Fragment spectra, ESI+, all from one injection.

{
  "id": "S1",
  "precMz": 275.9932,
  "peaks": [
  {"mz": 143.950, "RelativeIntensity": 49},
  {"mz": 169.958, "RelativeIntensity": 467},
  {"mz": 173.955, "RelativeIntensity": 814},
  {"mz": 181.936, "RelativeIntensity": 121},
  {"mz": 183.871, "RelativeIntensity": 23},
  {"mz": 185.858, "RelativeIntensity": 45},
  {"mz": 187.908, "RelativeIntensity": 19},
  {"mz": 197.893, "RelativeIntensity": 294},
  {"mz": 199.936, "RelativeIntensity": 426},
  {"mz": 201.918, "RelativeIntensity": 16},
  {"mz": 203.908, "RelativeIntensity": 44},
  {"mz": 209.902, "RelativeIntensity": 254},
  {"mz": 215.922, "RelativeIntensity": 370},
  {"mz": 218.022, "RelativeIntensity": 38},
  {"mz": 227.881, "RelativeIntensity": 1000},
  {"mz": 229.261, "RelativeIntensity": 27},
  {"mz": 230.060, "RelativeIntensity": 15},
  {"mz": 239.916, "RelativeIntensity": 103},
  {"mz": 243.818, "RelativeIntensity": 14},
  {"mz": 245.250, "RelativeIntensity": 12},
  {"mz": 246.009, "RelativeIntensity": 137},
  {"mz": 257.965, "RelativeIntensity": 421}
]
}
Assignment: Likely inorganic or metal-containing ion. (p = 0.65). Retention 6397 s. Collision energy 35.

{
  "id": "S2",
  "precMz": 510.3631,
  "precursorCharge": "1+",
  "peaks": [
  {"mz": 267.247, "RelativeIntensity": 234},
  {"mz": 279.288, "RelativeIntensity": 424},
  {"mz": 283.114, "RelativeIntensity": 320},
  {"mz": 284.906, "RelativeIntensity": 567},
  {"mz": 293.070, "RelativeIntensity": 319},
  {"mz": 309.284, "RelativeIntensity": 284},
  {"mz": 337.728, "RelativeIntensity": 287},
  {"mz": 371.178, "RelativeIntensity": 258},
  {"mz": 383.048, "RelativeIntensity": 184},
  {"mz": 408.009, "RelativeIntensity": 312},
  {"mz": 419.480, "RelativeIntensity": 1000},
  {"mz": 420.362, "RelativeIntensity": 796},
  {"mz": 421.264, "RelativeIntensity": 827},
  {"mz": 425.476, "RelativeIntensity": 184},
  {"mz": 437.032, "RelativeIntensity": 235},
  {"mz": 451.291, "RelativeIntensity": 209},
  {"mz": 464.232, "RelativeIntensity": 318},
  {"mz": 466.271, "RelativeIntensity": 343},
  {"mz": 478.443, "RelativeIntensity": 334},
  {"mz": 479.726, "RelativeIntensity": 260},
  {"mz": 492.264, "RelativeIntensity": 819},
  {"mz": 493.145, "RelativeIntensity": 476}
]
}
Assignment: Losses from the precursor: C3H9N to 451.291. No confident formula. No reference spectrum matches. Retention 5410 s. Collision energy 35.

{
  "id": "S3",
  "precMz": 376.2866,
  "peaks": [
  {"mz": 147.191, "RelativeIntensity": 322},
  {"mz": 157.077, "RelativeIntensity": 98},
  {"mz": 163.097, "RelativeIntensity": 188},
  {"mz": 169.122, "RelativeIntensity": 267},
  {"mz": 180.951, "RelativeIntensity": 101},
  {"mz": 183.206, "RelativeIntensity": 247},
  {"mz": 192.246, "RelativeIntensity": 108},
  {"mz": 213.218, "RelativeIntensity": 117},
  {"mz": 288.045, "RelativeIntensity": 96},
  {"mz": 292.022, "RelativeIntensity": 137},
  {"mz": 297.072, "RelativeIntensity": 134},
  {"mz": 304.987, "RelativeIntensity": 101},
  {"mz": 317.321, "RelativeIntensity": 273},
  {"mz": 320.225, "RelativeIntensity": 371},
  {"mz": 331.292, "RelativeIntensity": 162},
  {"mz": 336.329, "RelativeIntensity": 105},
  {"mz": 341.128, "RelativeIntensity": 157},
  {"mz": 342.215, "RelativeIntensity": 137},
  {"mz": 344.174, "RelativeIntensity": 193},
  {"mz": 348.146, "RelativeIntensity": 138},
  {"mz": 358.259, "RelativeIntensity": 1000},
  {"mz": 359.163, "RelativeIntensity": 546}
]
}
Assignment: Losses from the precursor: C4H8 to 320.225. No confident formula. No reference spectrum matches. Retention 5113 s. Collision energy 35.

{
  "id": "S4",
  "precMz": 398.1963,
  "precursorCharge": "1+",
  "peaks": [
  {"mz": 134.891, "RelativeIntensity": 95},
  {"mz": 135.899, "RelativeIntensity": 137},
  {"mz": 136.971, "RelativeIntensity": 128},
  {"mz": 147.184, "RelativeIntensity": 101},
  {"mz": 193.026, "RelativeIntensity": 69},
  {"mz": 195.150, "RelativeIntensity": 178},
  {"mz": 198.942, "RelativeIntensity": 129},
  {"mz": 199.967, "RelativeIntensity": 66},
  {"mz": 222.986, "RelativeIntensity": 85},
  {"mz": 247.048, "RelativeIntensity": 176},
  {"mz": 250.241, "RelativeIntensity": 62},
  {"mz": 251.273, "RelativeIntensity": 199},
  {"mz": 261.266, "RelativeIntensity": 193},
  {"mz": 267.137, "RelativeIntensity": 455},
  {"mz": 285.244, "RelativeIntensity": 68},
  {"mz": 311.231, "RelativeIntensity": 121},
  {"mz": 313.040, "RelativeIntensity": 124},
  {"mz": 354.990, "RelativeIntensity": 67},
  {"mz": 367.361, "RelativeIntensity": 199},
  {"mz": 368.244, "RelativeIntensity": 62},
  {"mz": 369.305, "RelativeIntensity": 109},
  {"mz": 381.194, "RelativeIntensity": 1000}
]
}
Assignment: Candidate ion formulas, none certain: C23H28NO5+ 0.13. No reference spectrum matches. Retention 5629 s. Collision energy 35.

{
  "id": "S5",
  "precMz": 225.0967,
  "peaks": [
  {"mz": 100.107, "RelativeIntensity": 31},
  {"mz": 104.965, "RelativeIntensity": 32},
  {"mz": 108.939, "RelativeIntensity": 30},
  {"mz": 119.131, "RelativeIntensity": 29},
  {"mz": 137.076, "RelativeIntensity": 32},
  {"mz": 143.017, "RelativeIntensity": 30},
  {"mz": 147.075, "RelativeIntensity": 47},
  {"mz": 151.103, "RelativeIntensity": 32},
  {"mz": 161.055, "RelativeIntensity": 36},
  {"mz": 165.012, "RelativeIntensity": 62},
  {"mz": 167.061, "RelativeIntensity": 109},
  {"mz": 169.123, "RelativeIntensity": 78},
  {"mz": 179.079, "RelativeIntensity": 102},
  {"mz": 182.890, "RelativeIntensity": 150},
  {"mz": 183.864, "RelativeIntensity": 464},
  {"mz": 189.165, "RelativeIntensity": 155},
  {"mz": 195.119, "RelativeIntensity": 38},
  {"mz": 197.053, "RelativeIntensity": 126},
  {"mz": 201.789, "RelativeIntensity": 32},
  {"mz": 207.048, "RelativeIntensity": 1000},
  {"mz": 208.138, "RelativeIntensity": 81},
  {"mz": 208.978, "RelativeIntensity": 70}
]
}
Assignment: No confident formula. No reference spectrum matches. Retention 5636 s. Collision energy 35.

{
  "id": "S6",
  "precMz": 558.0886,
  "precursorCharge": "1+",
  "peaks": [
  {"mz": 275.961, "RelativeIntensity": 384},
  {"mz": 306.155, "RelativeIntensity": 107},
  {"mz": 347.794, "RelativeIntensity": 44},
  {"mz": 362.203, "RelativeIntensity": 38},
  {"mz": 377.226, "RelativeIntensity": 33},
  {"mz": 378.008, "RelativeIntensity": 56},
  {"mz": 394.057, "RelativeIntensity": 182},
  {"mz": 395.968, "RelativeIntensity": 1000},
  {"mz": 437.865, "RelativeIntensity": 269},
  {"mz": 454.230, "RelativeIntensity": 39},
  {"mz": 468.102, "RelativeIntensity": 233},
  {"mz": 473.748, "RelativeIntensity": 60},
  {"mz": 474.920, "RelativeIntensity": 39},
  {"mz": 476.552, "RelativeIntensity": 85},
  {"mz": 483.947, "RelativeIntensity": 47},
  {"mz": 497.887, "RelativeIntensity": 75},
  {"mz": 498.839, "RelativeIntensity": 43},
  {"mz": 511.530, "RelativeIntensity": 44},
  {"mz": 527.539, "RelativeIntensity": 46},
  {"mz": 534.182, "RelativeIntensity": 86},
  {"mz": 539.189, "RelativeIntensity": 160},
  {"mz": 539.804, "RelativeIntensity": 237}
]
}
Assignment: Candidate ion formulas, none certain: C17H26N3O14P2+ 0.68. If right, neutral C17H25N3O14P2, [M+H]+. Under C17H26N3O14P2+: main product ions: 395.968 C14H8NO9P2+, 394.057 C12H18N3O8P2+. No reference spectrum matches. Retention 6321 s. Collision energy 35.

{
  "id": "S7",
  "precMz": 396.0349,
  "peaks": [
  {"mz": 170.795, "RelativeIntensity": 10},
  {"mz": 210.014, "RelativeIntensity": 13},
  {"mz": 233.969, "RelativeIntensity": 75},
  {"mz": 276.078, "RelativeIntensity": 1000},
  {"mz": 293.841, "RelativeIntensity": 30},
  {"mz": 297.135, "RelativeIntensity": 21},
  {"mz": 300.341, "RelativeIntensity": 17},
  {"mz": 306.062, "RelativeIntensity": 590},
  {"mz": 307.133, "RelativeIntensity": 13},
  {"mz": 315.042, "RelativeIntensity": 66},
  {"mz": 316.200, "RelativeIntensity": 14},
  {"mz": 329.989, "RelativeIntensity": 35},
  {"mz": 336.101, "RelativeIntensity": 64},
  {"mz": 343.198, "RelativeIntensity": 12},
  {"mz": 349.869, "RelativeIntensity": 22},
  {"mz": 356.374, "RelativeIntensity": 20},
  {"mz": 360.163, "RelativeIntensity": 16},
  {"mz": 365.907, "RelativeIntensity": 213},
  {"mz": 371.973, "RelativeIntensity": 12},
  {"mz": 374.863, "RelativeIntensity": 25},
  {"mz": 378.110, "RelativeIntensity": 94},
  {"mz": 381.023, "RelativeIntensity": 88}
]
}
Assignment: Candidate ion formulas, none certain: C18H20BrClNO2+ 0.11. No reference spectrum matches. Retention 6362 s. Collision energy 35.

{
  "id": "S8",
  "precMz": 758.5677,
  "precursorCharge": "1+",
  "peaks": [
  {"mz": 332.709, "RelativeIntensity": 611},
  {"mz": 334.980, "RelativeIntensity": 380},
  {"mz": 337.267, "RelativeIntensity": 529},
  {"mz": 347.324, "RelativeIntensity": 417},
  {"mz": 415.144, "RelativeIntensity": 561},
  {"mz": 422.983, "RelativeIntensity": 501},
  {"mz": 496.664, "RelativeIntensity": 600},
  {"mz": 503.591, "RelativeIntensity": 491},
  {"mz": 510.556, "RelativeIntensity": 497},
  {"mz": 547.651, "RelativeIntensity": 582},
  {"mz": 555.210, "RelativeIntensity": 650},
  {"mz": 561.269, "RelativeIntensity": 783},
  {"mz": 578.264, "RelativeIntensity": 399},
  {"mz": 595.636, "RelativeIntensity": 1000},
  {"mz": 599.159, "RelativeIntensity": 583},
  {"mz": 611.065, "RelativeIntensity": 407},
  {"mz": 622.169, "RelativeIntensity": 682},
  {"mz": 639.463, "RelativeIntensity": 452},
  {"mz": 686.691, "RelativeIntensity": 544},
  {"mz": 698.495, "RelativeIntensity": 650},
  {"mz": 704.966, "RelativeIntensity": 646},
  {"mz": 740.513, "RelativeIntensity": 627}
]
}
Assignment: Best ion formula, uncertain: C42H81NO8P+. Much of the strong signal is not assigned to this ion. Retention 5111 s. Collision energy 35.

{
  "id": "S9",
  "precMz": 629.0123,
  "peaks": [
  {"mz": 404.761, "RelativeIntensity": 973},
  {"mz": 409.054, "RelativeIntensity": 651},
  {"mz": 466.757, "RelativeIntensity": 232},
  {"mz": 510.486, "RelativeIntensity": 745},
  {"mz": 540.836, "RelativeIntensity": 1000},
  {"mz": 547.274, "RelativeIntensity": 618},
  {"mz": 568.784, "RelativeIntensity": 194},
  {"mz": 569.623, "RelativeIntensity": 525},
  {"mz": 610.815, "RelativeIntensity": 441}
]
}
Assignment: Likely inorganic or metal-containing ion. (p = 0.65). Retention 6394 s. Collision energy 35.

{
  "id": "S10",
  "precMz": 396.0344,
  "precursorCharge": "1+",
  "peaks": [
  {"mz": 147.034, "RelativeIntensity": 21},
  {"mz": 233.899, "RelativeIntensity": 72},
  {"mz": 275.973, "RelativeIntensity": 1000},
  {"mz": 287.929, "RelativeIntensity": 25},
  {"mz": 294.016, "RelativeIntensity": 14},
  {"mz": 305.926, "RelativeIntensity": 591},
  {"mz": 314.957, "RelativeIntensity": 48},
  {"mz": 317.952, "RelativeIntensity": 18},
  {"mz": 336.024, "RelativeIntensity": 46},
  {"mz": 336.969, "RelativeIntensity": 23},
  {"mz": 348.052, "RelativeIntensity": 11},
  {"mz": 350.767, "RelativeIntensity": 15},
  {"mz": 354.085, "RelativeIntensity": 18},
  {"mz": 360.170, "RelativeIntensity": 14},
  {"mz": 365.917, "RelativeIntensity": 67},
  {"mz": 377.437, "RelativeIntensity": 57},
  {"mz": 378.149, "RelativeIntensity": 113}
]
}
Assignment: Likely inorganic or metal-containing ion. (p = 0.65). Retention 6317 s. Collision energy 35.

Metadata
Listed for the study as a whole: Petroselinum crispum, blank sample
Acquired on: LTQ-FT (Thermo Fisher Scientific)
This injection: treatment: greenhouse grown; tissue: shoot; organism: Petroselinum crispum; cultivar: Paramount
Data set: LC-MS analysis of parsley
